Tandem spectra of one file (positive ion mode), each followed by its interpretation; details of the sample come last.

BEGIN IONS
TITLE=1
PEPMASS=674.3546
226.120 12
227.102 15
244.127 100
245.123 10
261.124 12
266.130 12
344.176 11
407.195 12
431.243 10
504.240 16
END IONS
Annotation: C32H48N7O9+; most likely C32H47N7O9 as [M+H]+. No structure assigned. A better scan would help confirm this. (p = 0.77). Observed at 2.3 min.
Assigned peaks: 226.120 C10H16N3O3+ | 266.130 C16H16N3O+

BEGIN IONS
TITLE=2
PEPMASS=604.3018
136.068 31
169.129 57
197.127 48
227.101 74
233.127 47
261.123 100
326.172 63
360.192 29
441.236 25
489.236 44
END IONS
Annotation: C29H42N5O9+; most likely C29H41N5O9 as [M+H]+. No structure assigned. A better scan would help confirm this. (p = 0.76). Observed at 2.3 min.
Structure candidates for C29H41N5O9 [M+H]+, most likely first: beta-casochemotide-1, CC(C)C(NC(=O)C1CCCN1C(=O)C(N)Cc1ccc(O)cc1)C(=O)NC(CCC(=O)O)C(=O)N1CCCC1C(=O)O: 39% | none of these: 61%
Assigned peaks: 227.101 C10H15N2O4+ | 233.127 C13H17N2O2+ | 261.123 C14H17N2O3+ | 489.236 C24H33N4O7+

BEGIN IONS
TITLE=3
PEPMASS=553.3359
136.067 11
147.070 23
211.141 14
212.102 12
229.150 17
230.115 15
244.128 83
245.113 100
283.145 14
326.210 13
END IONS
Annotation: C26H45N6O7+; most likely C26H44N6O7 as [M+H]+. No structure assigned. A better scan would help confirm this. (p = 0.91). Observed at 2.3 min.
Structure candidates for C26H44N6O7 [M+H]+, most likely first: CC(C)CC(N)C(=O)N1CCCC1C(=O)NC(C(=O)N1CCCC1C(=O)NC(CCC(N)=O)C(=O)O)C(C)C: 30% | CCC(C)C(N)C(=O)N1CCCC1C(=O)NC(C(=O)N1CCCC1C(=O)NC(CCC(N)=O)C(=O)O)C(C)C (in silico): 7% | none of these: 63%
Assigned peaks: 211.141 C6H19N4O4+ | 212.102 C9H14N3O3+ | 244.128 C10H18N3O4+

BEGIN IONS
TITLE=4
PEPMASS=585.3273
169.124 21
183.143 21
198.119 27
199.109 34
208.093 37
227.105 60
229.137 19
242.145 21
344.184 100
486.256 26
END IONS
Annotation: C26H45N6O9+; most likely C26H44N6O9 as [M+H]+. No structure assigned. Class: Carboxylic acids and derivatives. A better scan would help confirm this. (p = 0.91). Observed at 2.3 min.
Assigned peaks: 199.109 C9H15N2O3+ | 208.093 C6H14N3O5+ | 242.145 C6H20N5O5+ | 486.256 C21H36N5O8+

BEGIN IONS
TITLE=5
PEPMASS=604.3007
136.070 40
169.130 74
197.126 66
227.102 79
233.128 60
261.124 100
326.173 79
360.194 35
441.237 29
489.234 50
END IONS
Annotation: Likely beta-casochemotide-1, CC(C)C(NC(=O)C1CCCN1C(=O)C(N)Cc1ccc(O)cc1)C(=O)NC(CCC(=O)O)C(=O)N1CCCC1C(=O)O or a close isomer (C29H41N5O9, [M+H]+). Class: Polypeptides. (p = 0.72). Observed at 2.3 min.
Structure candidates for C29H41N5O9 [M+H]+, most likely first: beta-casochemotide-1, CC(C)C(NC(=O)C1CCCN1C(=O)C(N)Cc1ccc(O)cc1)C(=O)NC(CCC(=O)O)C(=O)N1CCCC1C(=O)O: 72% | none of these: 28%
Assigned peaks: 136.070 C3H10N3O3+ | 227.102 C10H15N2O4+ | 233.128 C13H17N2O2+ | 261.124 C14H17N2O3+ | 489.234 C24H33N4O7+

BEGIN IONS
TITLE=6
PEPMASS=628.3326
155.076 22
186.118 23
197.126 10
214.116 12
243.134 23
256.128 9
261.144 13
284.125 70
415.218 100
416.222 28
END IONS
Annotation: C27H46N7O10+; most likely C27H45N7O10 as [M+H]+. No structure assigned. A better scan would help confirm this. (p = 0.90). Observed at 2.3 min.
Assigned peaks: 197.126 C5H17N4O4+

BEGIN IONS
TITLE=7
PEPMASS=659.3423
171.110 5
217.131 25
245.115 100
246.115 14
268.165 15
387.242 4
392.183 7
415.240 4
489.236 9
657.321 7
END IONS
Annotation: Likely CC(NC(=O)C(N)C(C)C)C(=O)N1CCCC1C(=O)NC(Cc1ccccc1)C(=O)N1CCCC1C(=O)NC(CCC(=O)O)C(=O)O or a close isomer (C32H46N6O9, [M+H]+). Class: Carboxylic acids and derivatives. (p = 0.78). Observed at 2.5 min.
Structure candidates for C32H46N6O9 [M+H]+, most likely first: CC(NC(=O)C(N)C(C)C)C(=O)N1CCCC1C(=O)NC(Cc1ccccc1)C(=O)N1CCCC1C(=O)NC(CCC(=O)O)C(=O)O: 78% | none of these: 22%
Assigned peaks: 217.131 C8H17N4O3+

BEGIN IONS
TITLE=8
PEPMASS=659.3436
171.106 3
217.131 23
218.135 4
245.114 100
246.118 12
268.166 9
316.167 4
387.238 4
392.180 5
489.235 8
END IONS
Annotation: Likely CC(NC(=O)C(N)C(C)C)C(=O)N1CCCC1C(=O)NC(Cc1ccccc1)C(=O)N1CCCC1C(=O)NC(CCC(=O)O)C(=O)O or a close isomer (C32H46N6O9, [M+H]+). Class: Carboxylic acids and derivatives. (p = 0.79). Observed at 2.5 min.
Structure candidates for C32H46N6O9 [M+H]+, most likely first: CC(NC(=O)C(N)C(C)C)C(=O)N1CCCC1C(=O)NC(Cc1ccccc1)C(=O)N1CCCC1C(=O)NC(CCC(=O)O)C(=O)O: 79% | none of these: 21%
Assigned peaks: 268.166 C13H22N3O3+

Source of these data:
Organism: Pseudomonas aeruginosa
Acquired on: microTOF LC
Run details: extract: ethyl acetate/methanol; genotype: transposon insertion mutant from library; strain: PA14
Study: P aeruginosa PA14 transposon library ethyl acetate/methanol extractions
